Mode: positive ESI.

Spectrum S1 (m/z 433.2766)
313.199 0.6
371.240 3.1 = C18H36NaO6+
372.243 0.8
433.277 100.0 = C20H42NaO8+ precursor
Identity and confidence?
Ion C20H42NaO8+, likely [M+Na]+ of C20H42O8; structure open. This ion alone may not settle the call. Retention 625 s.

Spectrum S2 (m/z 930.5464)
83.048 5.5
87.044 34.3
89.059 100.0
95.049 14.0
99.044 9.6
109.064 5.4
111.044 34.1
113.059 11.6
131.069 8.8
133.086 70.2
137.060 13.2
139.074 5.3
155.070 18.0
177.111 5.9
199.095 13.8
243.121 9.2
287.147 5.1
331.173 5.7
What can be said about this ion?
Fragments with one fitting formula: 155.070 C8H11O3+, 133.086 C6H13O3+, 113.059 C6H9O2+, 111.044 C6H7O2+, 99.044 C5H7O2+, 95.049 C6H7O+, 89.059 C4H9O2+, 87.044 C4H7O2+, 83.048 C5H7O+. Possible markers: 133.086 (polyethylene glycol unit), 89.059 (polyethylene glycol unit). Retention 471 s.

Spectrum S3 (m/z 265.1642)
59.049 100.0 = C3H7O+
85.064 9.9 = C5H9O+
103.075 24.7 = C5H11O2+
122.071 27.6
123.078 12.6
131.070 76.2 = C6H11O3+
137.095 7.2 = C9H13O+
149.022 7.3
161.095 9.9
187.110 10.2
189.089 10.1
191.069 9.1
205.122 14.3
207.100 14.5
220.088 12.7
237.114 12.5
247.131 15.2
248.201 30.8
Which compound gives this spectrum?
Ion C12H25O6+, likely [M+H]+ of C12H24O6; structure open. Retention 421 s.
Structure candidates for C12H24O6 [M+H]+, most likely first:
18-Crown-6, C1COCCOCCOCCOCCOCCO1, p=0.19
none of these, p=0.81

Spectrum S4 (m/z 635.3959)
157.083 2.9
255.084 19.0
256.087 2.2
305.099 3.0
353.157 4.8
403.101 2.2
403.172 6.9
421.183 5.0
519.183 6.2
563.376 100.0 = C27H56NaO10+
564.379 30.8
565.381 5.4
635.396 53.4 = C30H60NaO12+ precursor
Best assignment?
Ion C30H60NaO12+, likely [M+Na]+ of C30H60O12; structure open. This ion alone may not settle the call. Retention 946 s.

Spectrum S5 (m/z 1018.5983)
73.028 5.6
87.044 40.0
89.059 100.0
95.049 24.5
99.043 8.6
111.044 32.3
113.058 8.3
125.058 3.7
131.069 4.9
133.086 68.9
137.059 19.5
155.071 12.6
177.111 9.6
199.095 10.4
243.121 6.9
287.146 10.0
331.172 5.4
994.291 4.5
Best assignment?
Fragments with one fitting formula: 137.059 C8H9O2+, 133.086 C6H13O3+, 111.044 C6H7O2+, 95.049 C6H7O+, 89.059 C4H9O2+, 87.044 C4H7O2+. Possible markers: 133.086 (polyethylene glycol unit), 89.059 (polyethylene glycol unit). Retention 493 s.

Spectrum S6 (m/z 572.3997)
59.049 4.8 = C3H7O+
71.049 2.5
73.065 65.2 = C4H9O+
100.075 3.5
131.070 100.0 = C6H11O3+
149.023 19.0 = C8H5O3+
157.100 2.8
189.054 8.6 = C11H9O3+
193.050 5.2 = C10H9O4+
215.142 2.5
233.153 2.4
341.064 4.6
355.084 2.1
409.253 3.1
554.327 2.8
What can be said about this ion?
Ion C27H58NO11+, likely [M+NH4]+ of C27H54O11; structure open. Retention 936 s.
Structure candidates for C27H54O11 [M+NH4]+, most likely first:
CCCCCCCOCCOCCOCCOCCOCCOCCOCCOCCOCCC(=O)OC, p=0.25
none of these, p=0.75

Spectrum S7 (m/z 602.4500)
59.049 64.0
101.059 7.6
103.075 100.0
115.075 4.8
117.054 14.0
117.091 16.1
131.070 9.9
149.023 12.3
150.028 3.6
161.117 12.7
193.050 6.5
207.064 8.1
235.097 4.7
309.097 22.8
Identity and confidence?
Fragments with one fitting formula: 161.117 C8H17O3+, 131.070 C6H11O3+, 117.091 C6H13O2+, 117.054 C5H9O3+, 103.075 C5H11O2+, 101.059 C5H9O2+, 59.049 C3H7O+. Retention 864 s.

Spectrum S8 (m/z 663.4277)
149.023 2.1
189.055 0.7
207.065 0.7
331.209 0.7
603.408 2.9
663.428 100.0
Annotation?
Formula candidates: C32H64NaO12+ (100% of fragment height). Retention 1085 s.

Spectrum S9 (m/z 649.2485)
149.023 100.0 = C8H5O3+
167.033 2.4
189.054 25.9 = C11H9O3+
193.049 19.7 = C10H9O4+
207.065 25.8 = C11H11O4+
233.081 2.3
247.096 4.4 = C14H15O4+
269.065 20.1 = C12H13O7+
309.097 16.7
309.133 2.3
323.148 14.4 = C17H23O6+
341.065 10.7 = C18H13O7+
355.081 17.1 = C19H15O7+
359.075 2.4
385.093 5.1
457.146 2.3
505.332 3.4
577.357 5.5
Best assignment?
Ion C32H41O14+, likely [M+H]+ of C32H40O14; structure open. Retention 964 s.

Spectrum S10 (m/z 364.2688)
57.033 52.5 = C3H5O+
59.049 7.6 = C3H7O+
69.070 27.6 = C5H9+
75.044 4.3 = C3H7O2+
81.070 9.7 = C6H9+
87.080 7.3 = C5H11O+
97.064 13.8 = C6H9O+
99.080 19.3 = C6H11O+
115.075 55.8 = C6H11O2+
149.023 6.0
157.122 31.5 = C9H17O2+
175.002 15.8
193.013 100.0
207.065 4.6
211.023 5.6
217.086 3.4
243.065 3.7
261.075 6.8
Annotation?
Ion C18H38NO6+, likely [M+NH4]+ of C18H34O6; structure open. Retention 856 s.

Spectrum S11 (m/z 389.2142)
185.115 1.0 = C8H18NaO3+
215.089 0.6 = C8H16NaO5+
227.089 4.8 = C9H16NaO5+
303.177 1.4 = C13H28NaO6+
389.214 100.0 = C17H34NaO8+ precursor
Annotation?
Ion C17H34NaO8+, likely [M+Na]+ of C17H34O8; structure open. Retention 667 s.

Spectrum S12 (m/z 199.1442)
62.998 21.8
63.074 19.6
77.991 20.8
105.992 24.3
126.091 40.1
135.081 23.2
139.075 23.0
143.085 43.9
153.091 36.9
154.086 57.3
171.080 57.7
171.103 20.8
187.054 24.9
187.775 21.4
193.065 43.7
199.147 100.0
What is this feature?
Ion formula probably C10H19N2O2+. This scan alone may not settle the call. Retention 210 s.

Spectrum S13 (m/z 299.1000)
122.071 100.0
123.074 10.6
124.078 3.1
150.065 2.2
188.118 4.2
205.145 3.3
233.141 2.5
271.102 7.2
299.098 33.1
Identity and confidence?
Fragments with one fitting formula: 122.071 C6H8N3+. Formula candidates: C12H19N4OS2+ (54% of fragment height). Retention 62 s.

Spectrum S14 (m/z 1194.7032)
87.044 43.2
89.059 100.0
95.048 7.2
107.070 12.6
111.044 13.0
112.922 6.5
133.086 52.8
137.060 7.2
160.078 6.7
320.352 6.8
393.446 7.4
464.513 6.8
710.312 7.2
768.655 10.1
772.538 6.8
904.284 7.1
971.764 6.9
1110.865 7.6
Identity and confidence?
Fragments with one fitting formula: 137.060 C8H9O2+, 133.086 C6H13O3+, 111.044 C6H7O2+, 107.070 C4H11O3+, 89.059 C4H9O2+, 87.044 C4H7O2+. Possible markers: 133.086 (polyethylene glycol unit), 89.059 (polyethylene glycol unit). Retention 539 s.

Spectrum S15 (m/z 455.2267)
69.070 29.8 = C5H9+
87.080 19.2 = C5H11O+
99.007 41.6 = C4H3O3+
117.018 31.2 = C4H5O4+
167.070 2.9
185.081 100.0 = C9H13O4+
253.142 2.8
271.154 13.6 = C14H23O5+
Annotation?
Ion formula probably C23H35O9+. Retention 882 s.

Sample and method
Source given for the study: environmental samples
Mass spectrometer: Q Exactive
Preparation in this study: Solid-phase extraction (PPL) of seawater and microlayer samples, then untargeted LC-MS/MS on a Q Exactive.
Sample: extract: solid-phase extraction (PPL); setting: seaspray mesocosm; material: filter
Study: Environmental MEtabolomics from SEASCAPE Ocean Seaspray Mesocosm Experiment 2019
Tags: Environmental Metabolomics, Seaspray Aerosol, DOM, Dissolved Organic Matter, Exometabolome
